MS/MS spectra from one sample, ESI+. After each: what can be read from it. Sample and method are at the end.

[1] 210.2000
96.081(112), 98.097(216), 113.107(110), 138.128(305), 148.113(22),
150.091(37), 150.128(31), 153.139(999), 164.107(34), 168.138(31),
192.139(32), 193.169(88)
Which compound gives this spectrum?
No formula scored well. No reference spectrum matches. Observed at 3349 s.

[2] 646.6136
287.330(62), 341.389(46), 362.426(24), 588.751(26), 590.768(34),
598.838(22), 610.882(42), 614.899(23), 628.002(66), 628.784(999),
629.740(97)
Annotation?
Ion formula C42H80NO3+; adduct and structure open. This scan alone may not settle the call. Much of the strong signal is not assigned to this ion. Observed at 3760 s.

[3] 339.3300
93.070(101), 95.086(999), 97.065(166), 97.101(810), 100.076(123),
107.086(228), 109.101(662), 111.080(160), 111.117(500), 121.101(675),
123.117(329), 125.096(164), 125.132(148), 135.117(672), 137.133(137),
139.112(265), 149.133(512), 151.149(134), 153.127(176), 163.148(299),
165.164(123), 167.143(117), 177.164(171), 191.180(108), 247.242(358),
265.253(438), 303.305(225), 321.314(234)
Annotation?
Fragments with one fitting formula: 135.117 C10H15+, 121.101 C9H13+, 109.101 C8H13+, 97.101 C7H13+, 95.086 C7H11+. No formula scored well. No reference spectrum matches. Observed at 2791 s.

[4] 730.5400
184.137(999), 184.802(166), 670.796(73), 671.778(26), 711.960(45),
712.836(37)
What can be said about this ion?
A weak lead: PC 32:2, C40H77NO8P, [M]+. Observed at 3173 s.

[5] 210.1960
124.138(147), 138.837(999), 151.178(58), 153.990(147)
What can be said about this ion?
Ion formula C12H24N3+; adduct and structure open. This scan alone may not settle the call. Much of the strong signal is not assigned to this ion. Observed at 3599 s.

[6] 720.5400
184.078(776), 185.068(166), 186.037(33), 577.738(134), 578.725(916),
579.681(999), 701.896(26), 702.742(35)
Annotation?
Ion formula probably C42H74NO8+. Much of the strong signal is not assigned to this ion. Observed at 3400 s.

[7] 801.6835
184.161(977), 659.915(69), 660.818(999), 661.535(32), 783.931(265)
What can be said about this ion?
Ion formula probably C46H94N2O6P+. Much of the strong signal is not assigned to this ion. Observed at 3767 s.

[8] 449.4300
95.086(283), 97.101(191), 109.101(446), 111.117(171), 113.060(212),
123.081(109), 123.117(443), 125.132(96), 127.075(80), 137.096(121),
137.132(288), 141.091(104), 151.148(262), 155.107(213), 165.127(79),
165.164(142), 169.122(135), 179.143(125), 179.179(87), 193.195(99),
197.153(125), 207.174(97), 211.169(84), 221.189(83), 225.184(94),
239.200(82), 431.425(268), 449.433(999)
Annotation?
Fragments with one fitting formula: 151.148 C11H19+, 137.132 C10H17+, 123.117 C9H15+, 109.101 C8H13+, 95.086 C7H11+. No formula scored well. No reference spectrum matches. Observed at 3327 s.

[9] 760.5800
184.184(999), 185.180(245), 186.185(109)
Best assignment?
Ion formula probably C42H83NO8P+. Observed at 3246 s.

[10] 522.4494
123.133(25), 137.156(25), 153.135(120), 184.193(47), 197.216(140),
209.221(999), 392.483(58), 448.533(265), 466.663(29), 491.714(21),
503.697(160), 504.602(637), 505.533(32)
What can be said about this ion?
Ion formula C32H60NO4+; adduct and structure open. This scan alone may not settle the call. Much of the strong signal is not assigned to this ion. Observed at 3213 s.

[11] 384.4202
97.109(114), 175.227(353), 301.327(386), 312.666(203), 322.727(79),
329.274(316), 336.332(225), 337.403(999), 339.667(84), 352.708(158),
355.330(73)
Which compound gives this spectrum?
Ion formula probably C25H54NO+. This scan alone may not settle the call. Much of the strong signal is not assigned to this ion. Observed at 2746 s.

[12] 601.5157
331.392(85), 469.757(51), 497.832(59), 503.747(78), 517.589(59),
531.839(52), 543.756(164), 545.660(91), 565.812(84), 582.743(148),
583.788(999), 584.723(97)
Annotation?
Ion formula C39H69O4+; adduct and structure open. This scan alone may not settle the call. Observed at 3836 s.

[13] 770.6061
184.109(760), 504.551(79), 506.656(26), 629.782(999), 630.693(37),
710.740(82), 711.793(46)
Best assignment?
Ion formula probably C44H85NO7P+. Much of the strong signal is not assigned to this ion. Observed at 3504 s.

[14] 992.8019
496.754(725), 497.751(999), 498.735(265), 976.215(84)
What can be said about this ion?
Ion formula probably C59H111NO8P+. Much of the strong signal is not assigned to this ion. Observed at 3856 s.

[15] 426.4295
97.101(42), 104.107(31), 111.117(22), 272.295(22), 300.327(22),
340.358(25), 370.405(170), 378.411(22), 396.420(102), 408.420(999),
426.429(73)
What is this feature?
Precursor loses H2O to 408.420, CH2O to 396.420. Ion C27H56NO2+, likely [M+H]+ of C27H55NO2; structure open. This scan alone may not settle the call. Observed at 3113 s.

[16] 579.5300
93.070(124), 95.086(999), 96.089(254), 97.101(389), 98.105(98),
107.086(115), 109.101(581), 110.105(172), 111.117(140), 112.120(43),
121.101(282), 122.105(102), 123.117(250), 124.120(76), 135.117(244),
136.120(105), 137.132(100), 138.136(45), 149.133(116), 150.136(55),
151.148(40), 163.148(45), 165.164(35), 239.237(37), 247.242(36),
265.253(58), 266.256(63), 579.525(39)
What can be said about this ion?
Fragments with one fitting formula: 123.117 C9H15+, 121.101 C9H13+, 109.101 C8H13+, 97.101 C7H13+, 95.086 C7H11+. Candidate ion formulas, none certain: C37H71O4+, score 0.10. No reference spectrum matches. Observed at 3060 s.

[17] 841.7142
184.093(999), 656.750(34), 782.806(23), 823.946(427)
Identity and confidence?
Ion formula C49H98N2O6P+; adduct and structure open. Another ion of the same compound would help confirm this. Observed at 3822 s.

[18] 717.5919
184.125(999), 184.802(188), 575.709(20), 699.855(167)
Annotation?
Ion formula probably C40H82N2O6P+. Observed at 3222 s.

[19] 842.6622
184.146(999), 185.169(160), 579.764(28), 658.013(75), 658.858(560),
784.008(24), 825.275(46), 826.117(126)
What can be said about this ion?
Ion formula probably C48H93NO8P+. Observed at 3790 s.

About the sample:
Source: Homo sapiens
MS platform: LTQ Orbitrap Velos
Study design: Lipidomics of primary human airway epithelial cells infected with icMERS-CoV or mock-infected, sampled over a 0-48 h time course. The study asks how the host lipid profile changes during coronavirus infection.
Treatment: icMERS-CoV infection
Method: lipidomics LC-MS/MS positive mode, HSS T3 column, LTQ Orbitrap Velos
Material: primary human airway epithelial cells
Time: 48 h
Project: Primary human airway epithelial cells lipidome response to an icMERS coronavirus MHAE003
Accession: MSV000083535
